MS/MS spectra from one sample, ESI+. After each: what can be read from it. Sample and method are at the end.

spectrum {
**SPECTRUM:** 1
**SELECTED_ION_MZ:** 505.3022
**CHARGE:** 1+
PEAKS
mz:70.0657 int:999 "C4H8N+"
mz:86.0969 int:105 "C5H12N+"
mz:91.0547 int:172 "C7H7+"
mz:119.0492 int:32
mz:136.0759 int:171 "C8H10NO+"
mz:229.1548 int:733 "C11H21N2O3+"
mz:249.1601 int:55 "C14H21N2O2+"
}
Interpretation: Tentatively CCC(C)C(NC(=O)C1CCCN1C(=O)C(NC(=O)C(N)Cc1ccc(O)cc1)C(C)CC)C(=O)O or a related isomer (C26H40N4O6, [M+H]+). Estimated probability 0.53. Eluted at 2.1 min. Energy setting: 57.

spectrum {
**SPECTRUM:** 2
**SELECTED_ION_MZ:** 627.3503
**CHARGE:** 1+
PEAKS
mz:70.0657 int:999 "C4H8N+"
mz:120.0810 int:49 "C8H10N+"
mz:127.0868 int:108 "C6H11N2O+"
mz:155.0816 int:87 "C7H11N2O2+"
mz:229.1548 int:121 "C11H21N2O3+"
mz:383.2291 int:429 "C18H31N4O5+"
mz:627.3504 int:245 "C32H47N6O7+ precursor"
}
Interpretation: [M+H]+ of C32H46N6O7; probably Isoleucine, L-prolyl-phenylalanyl-prolylglycyl-prolyl-, CCC(C)C(NC(=O)C1CCCN1C(=O)CNC(=O)C1CCCN1C(=O)C(Cc1ccccc1)NC(=O)C1CCCN1)C(=O)O or a near isomer. Estimated probability 0.73. Eluted at 2.1 min. Energy setting: 57.
Structure candidates for C32H46N6O7 [M+H]+, most likely first: Isoleucine, L-prolyl-phenylalanyl-prolylglycyl-prolyl-, CCC(C)C(NC(=O)C1CCCN1C(=O)CNC(=O)C1CCCN1C(=O)C(Cc1ccccc1)NC(=O)C1CCCN1)C(=O)O (73%); none of these (27%)

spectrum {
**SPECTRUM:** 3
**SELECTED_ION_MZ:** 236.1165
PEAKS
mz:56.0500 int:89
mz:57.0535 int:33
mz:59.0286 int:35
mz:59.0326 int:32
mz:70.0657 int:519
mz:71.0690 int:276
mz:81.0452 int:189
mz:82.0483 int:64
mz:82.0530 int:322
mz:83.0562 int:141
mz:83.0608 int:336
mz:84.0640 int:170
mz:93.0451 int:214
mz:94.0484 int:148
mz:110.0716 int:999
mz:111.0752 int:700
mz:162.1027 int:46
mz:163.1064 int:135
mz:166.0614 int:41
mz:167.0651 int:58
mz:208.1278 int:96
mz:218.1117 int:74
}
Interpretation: Small ions: 110.0716 C5H8N3+, 93.0451 C5H5N2+, 83.0608 C4H7N2+, 81.0452 C4H5N2+, 70.0657 C4H8N+, 56.0500 C3H6N+. The spectrum may be mixed. Eluted at 2.1 min. Energy setting: 57.

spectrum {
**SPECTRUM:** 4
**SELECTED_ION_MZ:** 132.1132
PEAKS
mz:55.0548 int:322 "C4H7+"
mz:60.0562 int:289
mz:69.0703 int:69
mz:72.0813 int:47 "C4H10N+"
mz:73.0653 int:383 "C4H9O+"
mz:86.0969 int:999
mz:90.0917 int:221 "C4H12NO+"
mz:132.1133 int:721 "C5H14N3O+ precursor"
}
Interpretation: Likely formula C5H13N3O ([M+H]+, ion C5H14N3O+). Estimated probability 0.95. The spectrum may be mixed. Eluted at 2.1 min. Energy setting: 57.
Structure candidates for C5H13N3O [M+H]+, most likely first: 4-Guanidino-1-butanol, N=C(N)NCCCCO (22%); none of these (78%)

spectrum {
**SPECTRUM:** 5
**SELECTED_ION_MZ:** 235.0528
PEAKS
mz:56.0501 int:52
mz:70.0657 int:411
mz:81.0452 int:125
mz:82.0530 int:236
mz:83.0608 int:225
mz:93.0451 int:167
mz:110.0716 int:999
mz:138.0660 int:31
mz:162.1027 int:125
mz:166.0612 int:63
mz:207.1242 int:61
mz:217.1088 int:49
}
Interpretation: Small ions: 93.0451 C5H5N2+, 83.0608 C4H7N2+, 81.0452 C4H5N2+, 70.0657 C4H8N+, 56.0501 C3H6N+. The spectrum may be mixed. Eluted at 2.1 min. Energy setting: 57.

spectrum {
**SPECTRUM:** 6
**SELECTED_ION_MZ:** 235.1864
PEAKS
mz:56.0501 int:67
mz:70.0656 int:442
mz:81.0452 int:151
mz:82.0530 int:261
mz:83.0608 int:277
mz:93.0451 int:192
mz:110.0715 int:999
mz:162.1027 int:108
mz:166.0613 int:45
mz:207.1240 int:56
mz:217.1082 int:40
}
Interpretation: Unassigned. The spectrum may be mixed. Eluted at 2.1 min. Energy setting: 57.

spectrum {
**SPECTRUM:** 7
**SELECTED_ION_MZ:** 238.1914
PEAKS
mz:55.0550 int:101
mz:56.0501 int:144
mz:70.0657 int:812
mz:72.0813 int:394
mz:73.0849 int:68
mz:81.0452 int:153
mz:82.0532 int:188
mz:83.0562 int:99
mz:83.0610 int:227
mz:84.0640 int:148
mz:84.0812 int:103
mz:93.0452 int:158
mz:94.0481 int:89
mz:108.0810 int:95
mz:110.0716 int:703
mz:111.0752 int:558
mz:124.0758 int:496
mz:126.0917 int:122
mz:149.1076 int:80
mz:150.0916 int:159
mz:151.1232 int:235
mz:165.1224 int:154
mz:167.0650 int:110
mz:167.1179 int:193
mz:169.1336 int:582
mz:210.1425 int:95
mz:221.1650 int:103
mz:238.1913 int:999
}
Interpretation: Ranked ion formulas (unconfirmed): C13H24N3O+ (78% of fragment height). If right, neutral C13H23N3O, [M+H]+. Assuming C13H24N3O+: assigned ions: 221.1650 C13H21N2O+, 169.1336 C9H17N2O+, 167.1179 C9H15N2O+, 151.1232 C9H15N2+, 150.0916 C9H12NO+, 149.1076 C9H13N2+, 126.0917 C7H12NO+, 124.0758 C7H10NO+, 110.0716 C5H8N3+, 108.0810 C7H10N+, 93.0452 C5H5N2+, 84.0812 C5H10N+, 83.0610 C4H7N2+, 81.0452 C4H5N2+, 72.0813 C4H10N+, 70.0657 C4H8N+, 56.0501 C3H6N+, 55.0550 C4H7+. The spectrum may be mixed. Eluted at 2.1 min. Energy setting: 57.

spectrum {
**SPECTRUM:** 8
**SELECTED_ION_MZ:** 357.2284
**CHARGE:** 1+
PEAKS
mz:84.0812 int:33
mz:103.0546 int:77 "C8H7+"
mz:130.0653 int:999 "C9H8N+"
mz:132.0810 int:37
mz:169.0973 int:63 "C8H13N2O2+"
mz:170.0604 int:34
mz:298.1544 int:87
mz:357.2287 int:921 "C20H29N4O2+ precursor"
}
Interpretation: Tentative composition C20H29N4O2+. Estimated probability 0.69. Eluted at 2.1 min. Energy setting: 57.

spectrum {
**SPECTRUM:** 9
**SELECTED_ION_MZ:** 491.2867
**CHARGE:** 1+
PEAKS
mz:70.0656 int:999 "C4H8N+"
mz:72.0813 int:72 "C4H10N+"
mz:91.0546 int:188 "C7H7+"
mz:119.0493 int:37
mz:136.0758 int:220 "C8H10NO+"
mz:229.1547 int:882 "C11H21N2O3+"
mz:235.1439 int:51 "C13H19N2O2+"
}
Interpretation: Tentative composition C25H39N4O6+. Estimated probability 0.89. Eluted at 2.2 min. Energy setting: 57.

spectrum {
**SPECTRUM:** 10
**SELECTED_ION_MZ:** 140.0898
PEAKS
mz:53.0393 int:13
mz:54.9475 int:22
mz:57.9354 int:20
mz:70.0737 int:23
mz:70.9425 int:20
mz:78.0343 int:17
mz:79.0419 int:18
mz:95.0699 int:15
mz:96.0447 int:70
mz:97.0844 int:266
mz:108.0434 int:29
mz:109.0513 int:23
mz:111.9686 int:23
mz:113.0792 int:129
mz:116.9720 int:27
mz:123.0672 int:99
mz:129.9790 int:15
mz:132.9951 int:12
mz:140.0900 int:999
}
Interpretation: Tentative composition C7H11N2O+. What was isolated is the M+1 isotope of that ion. Eluted at 2.2 min. Energy setting: 57.

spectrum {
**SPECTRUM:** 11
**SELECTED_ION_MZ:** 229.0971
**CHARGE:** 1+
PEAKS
mz:70.0657 int:861 "C4H8N+"
mz:115.0545 int:457 "C9H7+"
mz:142.0651 int:61 "C10H8N+"
mz:168.0681 int:75
mz:182.0838 int:52
mz:183.0918 int:999 "C12H11N2+"
mz:212.0379 int:37
mz:229.0972 int:893 "C13H13N2O2+ precursor"
}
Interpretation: Likely formula C13H12N2O2 ([M+H]+, ion C13H13N2O2+). Estimated probability 0.86. Eluted at 2.2 min. Energy setting: 57.
Structure candidates for C13H12N2O2 [M+H]+, most likely first: CC1=NC(C(=O)O)Cc2c1[nH]c1ccccc21 (31%); none of these (69%)

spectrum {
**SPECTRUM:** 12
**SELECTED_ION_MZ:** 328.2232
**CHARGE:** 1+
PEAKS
mz:70.0657 int:999 "C4H8N+"
mz:72.0813 int:66 "C4H10N+"
mz:86.0968 int:59 "C5H12N+"
mz:169.1336 int:35
mz:183.1493 int:139 "C10H19N2O+"
mz:197.1288 int:63 "C10H17N2O2+"
mz:211.1443 int:134 "C11H19N2O2+"
mz:229.1548 int:207 "C11H21N2O3+"
mz:328.2234 int:172 "C16H30N3O4+ precursor"
}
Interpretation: Tentatively Diprotin B, CC(C)CC(NC(=O)C1CCCN1C(=O)C(N)C(C)C)C(=O)O or a related isomer (C16H29N3O4, [M+H]+). Estimated probability 0.52. Eluted at 2.2 min. Energy setting: 57.
Structure candidates for C16H29N3O4 [M+H]+, most likely first: Diprotin B, CC(C)CC(NC(=O)C1CCCN1C(=O)C(N)C(C)C)C(=O)O (30%); CCC(C)C(NC(=O)C1CCCN1C(=O)C(N)C(C)C)C(=O)O (11%); none of these (59%)

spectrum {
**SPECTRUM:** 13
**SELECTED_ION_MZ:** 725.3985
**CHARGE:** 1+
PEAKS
mz:70.0657 int:724 "C4H8N+"
mz:81.0452 int:72 "C4H5N2+"
mz:82.0530 int:97
mz:83.0608 int:108 "C4H7N2+"
mz:91.0546 int:64 "C7H7+"
mz:93.0451 int:68 "C5H5N2+"
mz:110.0716 int:304 "C5H8N3+"
mz:136.0758 int:75 "C8H10NO+"
mz:162.1028 int:43 "C9H12N3+"
mz:207.1245 int:31
mz:229.1549 int:556 "C11H21N2O3+"
mz:235.1191 int:999
mz:491.2876 int:38
}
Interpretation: Likely formula C36H52N8O8 ([M+H]+, ion C36H53N8O8+). Estimated probability 0.86. Eluted at 2.2 min. Energy setting: 57.

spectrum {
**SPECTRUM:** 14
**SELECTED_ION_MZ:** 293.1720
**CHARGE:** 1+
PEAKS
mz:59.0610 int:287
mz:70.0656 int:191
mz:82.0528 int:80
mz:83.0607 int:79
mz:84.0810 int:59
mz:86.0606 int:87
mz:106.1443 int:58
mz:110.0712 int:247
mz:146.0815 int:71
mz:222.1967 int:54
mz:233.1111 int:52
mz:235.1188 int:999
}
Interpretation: Small ions: 146.0815 C6H12NO3+, 110.0712 C5H8N3+, 86.0606 C4H8NO+, 84.0810 C5H10N+, 83.0607 C4H7N2+, 70.0656 C4H8N+, 59.0610 C2H7N2+. Eluted at 2.2 min. Energy setting: 57.

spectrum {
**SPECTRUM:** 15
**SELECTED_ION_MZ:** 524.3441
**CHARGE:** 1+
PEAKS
mz:55.0548 int:54 "C4H7+"
mz:70.0657 int:999 "C4H8N+"
mz:72.0813 int:234 "C4H10N+"
mz:86.0968 int:105 "C5H12N+"
mz:116.0709 int:104 "C5H10NO2+"
mz:169.1338 int:202 "C9H17N2O+"
mz:185.1647 int:37
mz:197.1286 int:331 "C10H17N2O2+"
mz:213.1596 int:52 "C11H21N2O2+"
mz:310.2125 int:109 "C16H28N3O3+"
mz:312.1918 int:244 "C15H26N3O4+"
mz:326.2083 int:36
mz:381.2872 int:37
mz:409.2808 int:90
}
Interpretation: Tentatively CC(C)CC(NC(=O)C(N)C(C)C)C(=O)N1CCCC1C(=O)NC(C(=O)N1CCCC1C(=O)O)C(C)C or a related isomer (C26H45N5O6, [M+H]+). Class: Polypeptides. Estimated probability 0.60. Eluted at 2.2 min. Energy setting: 57.
Structure candidates for C26H45N5O6 [M+H]+, most likely first: CC(C)CC(NC(=O)C(N)C(C)C)C(=O)N1CCCC1C(=O)NC(C(=O)N1CCCC1C(=O)O)C(C)C (60%); CCC(C)C(NC(=O)C(N)C(C)C)C(=O)N1CCCC1C(=O)NC(C(=O)N1CCCC1C(=O)O)C(C)C (in silico) (3%); none of these (37%)

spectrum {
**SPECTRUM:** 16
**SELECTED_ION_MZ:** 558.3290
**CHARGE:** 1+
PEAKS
mz:70.0657 int:999 "C4H8N+"
mz:72.0813 int:138 "C4H10N+"
mz:98.0604 int:40 "C5H8NO+"
mz:263.1391 int:92 "C14H19N2O3+"
mz:360.1918 int:606 "C19H26N3O4+"
}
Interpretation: [M+H]+ of C29H43N5O6; probably CC(C)C(N)C(=O)NC(C(=O)N1CCCC1C(=O)N1CCCC1C(=O)NC(Cc1ccccc1)C(=O)O)C(C)C or a near isomer. Estimated probability 0.78. Eluted at 2.2 min. Energy setting: 57.
Structure candidates for C29H43N5O6 [M+H]+, most likely first: CC(C)C(N)C(=O)NC(C(=O)N1CCCC1C(=O)N1CCCC1C(=O)NC(Cc1ccccc1)C(=O)O)C(C)C (78%); none of these (22%)

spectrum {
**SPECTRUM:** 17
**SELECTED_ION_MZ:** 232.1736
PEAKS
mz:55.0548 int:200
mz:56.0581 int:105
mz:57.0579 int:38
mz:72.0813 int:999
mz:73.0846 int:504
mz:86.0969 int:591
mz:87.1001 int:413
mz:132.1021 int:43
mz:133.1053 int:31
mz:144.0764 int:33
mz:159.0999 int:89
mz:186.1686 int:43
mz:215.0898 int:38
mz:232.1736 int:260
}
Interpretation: Tentatively H-Ile-Val-OH, CCC(C)C(N)C(=O)NC(C(=O)O)C(C)C or a related isomer (C11H22N2O3, [M+H]+). Class: Carboxylic acids and derivatives. What was isolated is the M+1 isotope of that ion. Estimated probability 0.54. Eluted at 2.2 min. Energy setting: 57.

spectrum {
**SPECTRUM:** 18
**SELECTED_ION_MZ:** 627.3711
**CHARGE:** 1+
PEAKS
mz:55.0548 int:97 "C4H7+"
mz:70.0656 int:999 "C4H8N+"
mz:72.0812 int:405 "C4H10N+"
mz:84.0448 int:39
mz:86.0968 int:258 "C5H12N+"
mz:127.0868 int:32
mz:183.1491 int:41 "C10H19N2O+"
mz:229.1546 int:158 "C11H21N2O3+"
mz:231.1702 int:391 "C11H23N2O3+"
mz:266.1135 int:73 "C12H16N3O4+"
mz:351.2025 int:292 "C16H31O8+"
mz:379.1975 int:88 "C17H31O9+"
mz:383.2286 int:108 "C17H35O9+"
mz:397.2082 int:196 "C18H29N4O6+"
}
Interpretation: Tentative composition C29H51N6O9+. The call may need more than this one scan. Estimated probability 0.78. Eluted at 2.2 min. Energy setting: 57.
Structure candidates for C29H50N6O9 [M+H]+, most likely first: CCC(C)C(NC(=O)C1CCCN1C(=O)C(N)C(C)C)C(=O)NC(C(=O)N1CCCC1C(=O)NC(C(=O)O)C(C)O)C(C)O (21%); CC(C)CC(NC(=O)C1CCCN1C(=O)C(N)C(C)C)C(=O)NC(C(=O)N1CCCC1C(=O)NC(C(=O)O)C(C)O)C(C)O (in silico) (3%); none of these (76%)

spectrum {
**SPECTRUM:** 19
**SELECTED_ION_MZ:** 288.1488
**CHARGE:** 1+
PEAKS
mz:56.0501 int:30 "C3H6N+"
mz:60.0560 int:16
mz:61.0111 int:38 "C2H5S+"
mz:67.0422 int:21
mz:68.0500 int:17 "C4H6N+"
mz:70.0656 int:107 "C4H8N+"
mz:71.0497 int:69 "C4H7O+"
mz:80.0499 int:31 "C5H6N+"
mz:82.0656 int:27 "C5H8N+"
mz:84.0449 int:22 "C4H6NO+"
mz:97.0400 int:19 "C4H5N2O+"
mz:97.0761 int:16 "C5H9N2+"
mz:98.0604 int:109 "C5H8NO+"
mz:100.0219 int:43 "C4H6NS+"
mz:107.0605 int:19 "C6H7N2+"
mz:110.0606 int:19 "C6H8NO+"
mz:111.0556 int:45 "C5H7N2O+"
mz:125.0711 int:63 "C6H9N2O+"
mz:135.0920 int:19 "C8H11N2+"
mz:153.0661 int:63 "C7H9N2O2+"
mz:153.1023 int:91 "C8H13N2O+"
mz:163.0867 int:106 "C9H11N2O+"
mz:181.0972 int:400 "C9H13N2O2+"
mz:201.1058 int:34 "C9H17N2OS+"
mz:228.1166 int:19 "C10H18N3OS+"
mz:229.1005 int:258 "C10H17N2O2S+"
mz:271.1219 int:54
mz:288.1488 int:999 "C11H22N5O2S+ precursor"
}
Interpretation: Likely formula C11H21N5O2S ([M+H]+, ion C11H22N5O2S+). Estimated probability 0.85. Eluted at 2.2 min. Energy setting: 57.
Structure candidates for C11H21N5O2S [M+H]+, most likely first: CSCCC1NC(=O)C(CCCNC(=N)N)NC1=O (in silico) (18%); none of these (82%)

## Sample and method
Mass spectrometer: Thermo Q Exactive HF hybrid Orbitrap
Dose: 20 µM
Medium: Brain Heart Infusion
Material: bacterial growth medium
Treatment: Chlorpromazinehydrochloride
Run type: medium control
Run details: sample source: bacterial growth media
Dataset: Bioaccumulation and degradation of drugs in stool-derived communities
